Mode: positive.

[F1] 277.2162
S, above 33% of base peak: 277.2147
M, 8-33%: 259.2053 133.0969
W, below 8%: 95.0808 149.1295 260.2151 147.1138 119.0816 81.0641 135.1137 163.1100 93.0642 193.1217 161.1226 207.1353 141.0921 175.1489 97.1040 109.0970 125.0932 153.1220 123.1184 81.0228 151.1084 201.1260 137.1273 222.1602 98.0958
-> Tentative composition C18H29O2+. tR 202 s.

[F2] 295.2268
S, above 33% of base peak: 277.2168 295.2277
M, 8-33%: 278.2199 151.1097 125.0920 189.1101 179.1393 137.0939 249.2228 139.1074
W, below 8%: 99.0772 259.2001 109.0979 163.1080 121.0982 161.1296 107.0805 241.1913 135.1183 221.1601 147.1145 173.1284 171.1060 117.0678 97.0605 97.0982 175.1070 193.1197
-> Likely formula C18H30O3 ([M+H]+, ion C18H31O3+). Estimated probability 0.82. tR 204 s.
Peaks: m/z 295.2277 precursor; m/z 277.2168 C18H29O2+ (H2O lost); m/z 249.2228 C17H29O+ (CH2O2 lost); m/z 193.1197 C12H17O2+ (C6H14O lost); m/z 151.1097 C10H15O+ (C8H16O2 lost); m/z 147.1145 C11H15+ (C7H16O3 lost); m/z 137.0939 C9H13O+ (C9H18O2 lost); m/z 117.0678 C9H9+ (C9H22O3 lost)

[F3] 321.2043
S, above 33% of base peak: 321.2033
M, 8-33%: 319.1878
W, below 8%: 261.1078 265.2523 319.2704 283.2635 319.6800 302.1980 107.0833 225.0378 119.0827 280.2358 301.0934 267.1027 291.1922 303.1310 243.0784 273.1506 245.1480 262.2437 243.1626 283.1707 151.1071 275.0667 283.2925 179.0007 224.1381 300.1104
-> Tentative composition C17H30NaO4+. This ion alone may not settle the call. tR 200 s.

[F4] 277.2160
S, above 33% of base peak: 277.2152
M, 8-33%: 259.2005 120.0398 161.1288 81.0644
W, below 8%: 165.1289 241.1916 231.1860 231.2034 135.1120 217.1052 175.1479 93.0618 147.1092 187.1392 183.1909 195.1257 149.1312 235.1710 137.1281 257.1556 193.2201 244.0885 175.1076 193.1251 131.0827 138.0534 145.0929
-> Tentative composition C18H29O2+. tR 203 s.

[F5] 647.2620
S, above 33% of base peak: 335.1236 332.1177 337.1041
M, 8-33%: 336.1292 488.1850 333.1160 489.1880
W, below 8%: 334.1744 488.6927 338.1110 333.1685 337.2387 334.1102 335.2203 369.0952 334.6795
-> Tentative composition C38H40NaO8+. Estimated probability 0.83. tR 202 s.

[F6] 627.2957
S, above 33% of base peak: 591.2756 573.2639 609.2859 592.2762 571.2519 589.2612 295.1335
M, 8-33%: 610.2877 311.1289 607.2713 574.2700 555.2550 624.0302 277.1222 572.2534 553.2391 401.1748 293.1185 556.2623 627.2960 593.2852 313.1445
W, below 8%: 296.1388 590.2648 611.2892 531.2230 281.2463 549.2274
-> Tentative composition C38H43O8+. Estimated probability 0.51. tR 205 s.
Peaks: m/z 627.2960 precursor; m/z 609.2859 C38H41O7+ (H2O lost); m/z 591.2756 C38H39O6+ (2 H2O lost); m/z 573.2639 C38H37O5+ (3 H2O lost); m/z 555.2550 C38H35O4+ (H8O4 lost); m/z 549.2274 C35H33O6+ (C3H10O2 lost); m/z 401.1748 C26H25O4+; m/z 313.1445 C19H21O4+; m/z 311.1289 C19H19O4+; m/z 295.1335 C19H19O3+; m/z 293.1185 C19H17O3+; m/z 281.2463 C18H33O2+; m/z 277.1222 C19H17O2+

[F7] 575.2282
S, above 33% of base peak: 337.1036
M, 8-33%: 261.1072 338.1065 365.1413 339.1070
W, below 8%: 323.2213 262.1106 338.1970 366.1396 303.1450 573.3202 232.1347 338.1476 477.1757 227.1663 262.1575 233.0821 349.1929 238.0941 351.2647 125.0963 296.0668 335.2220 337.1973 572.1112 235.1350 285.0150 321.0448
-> Tentative composition C31H36NaO9+. Estimated probability 0.60. tR 201 s.
Peaks: m/z 261.1072 C13H18NaO4+

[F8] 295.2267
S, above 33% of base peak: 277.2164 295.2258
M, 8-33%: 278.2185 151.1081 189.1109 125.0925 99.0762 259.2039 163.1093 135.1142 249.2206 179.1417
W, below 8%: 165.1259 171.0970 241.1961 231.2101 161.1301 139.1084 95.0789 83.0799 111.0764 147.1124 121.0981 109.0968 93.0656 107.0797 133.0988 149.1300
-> Likely formula C18H30O3 ([M+H]+, ion C18H31O3+). Estimated probability 0.80. tR 203 s.
Peaks: m/z 295.2258 precursor; m/z 277.2164 C18H29O2+ (H2O lost); m/z 259.2039 C18H27O+ (2 H2O lost); m/z 249.2206 C17H29O+ (CH2O2 lost); m/z 241.1961 C18H25+ (3 H2O lost); m/z 231.2101 C17H27+ (CH2O2 + H2O lost); m/z 179.1417 C12H19O+ (C6H12O2 lost); m/z 165.1259 C11H17O+ (C7H14O2 lost); m/z 163.1093 C11H15O+ (C7H16O2 lost); m/z 161.1301 C12H17+ (C6H14O3 lost)

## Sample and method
Species: Homo sapiens
Instrument: maXis
Clinical group: healthy
Material: skin
Title: DrugMetabolism
Keywords: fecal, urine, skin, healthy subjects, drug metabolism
